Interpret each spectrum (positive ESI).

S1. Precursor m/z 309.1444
strong (>30%): 150.0775 [C5H12NO4+] 291.1333 309.1451 [C15H21N2O5+ (precursor)]
medium (5-30%): 124.0759 [C7H10NO+] 136.0756 [C8H10NO+] 189.0900 203.1050 245.1189 246.1123 [C14H16NO3+] 249.1226 263.1408 [C14H19N2O3+] 264.1227 273.1185 274.1061 277.1187 [C14H17N2O4+] 291.0961 291.1700 292.1173
Composition C15H21N2O5+; not identified further. A better scan would help confirm this. Confidence 0.97. Elutes at 3.6 min.

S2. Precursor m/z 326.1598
strong (>30%): 262.1084 [C14H16NO4+] 266.1389 [C14H20NO4+] 280.1166 308.1134 309.1377 326.1603 [C16H24NO6+ (precursor)]
medium (5-30%): 101.0602 [C5H9O2+] 124.0758 [C7H10NO+] 125.0600 [C7H9O2+] 220.0966 [C12H14NO3+] 234.1127 [C13H16NO3+] 248.0913 266.1025 [C13H16NO5+] 273.1126 [C16H17O4+] 290.1033 291.1236 [C16H19O5+] 294.0972 308.1489
C16H24NO6+; most likely C16H23NO6 as [M+H]+. No structure assigned. Confidence 0.72. Elutes at 3.6 min.

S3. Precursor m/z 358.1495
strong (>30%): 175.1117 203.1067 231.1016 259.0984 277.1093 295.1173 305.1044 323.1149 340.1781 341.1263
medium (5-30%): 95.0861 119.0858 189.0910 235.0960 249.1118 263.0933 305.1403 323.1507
C16H24NO8+; most likely C16H20O8 as [M+NH4]+. No structure assigned. Elutes at 3.7 min.

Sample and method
Source given for the study: environmental samples
MS platform: Q Exactive
Preparation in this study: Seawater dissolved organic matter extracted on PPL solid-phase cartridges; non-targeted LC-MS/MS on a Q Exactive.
Extract: PPL solid-phase extraction
Material: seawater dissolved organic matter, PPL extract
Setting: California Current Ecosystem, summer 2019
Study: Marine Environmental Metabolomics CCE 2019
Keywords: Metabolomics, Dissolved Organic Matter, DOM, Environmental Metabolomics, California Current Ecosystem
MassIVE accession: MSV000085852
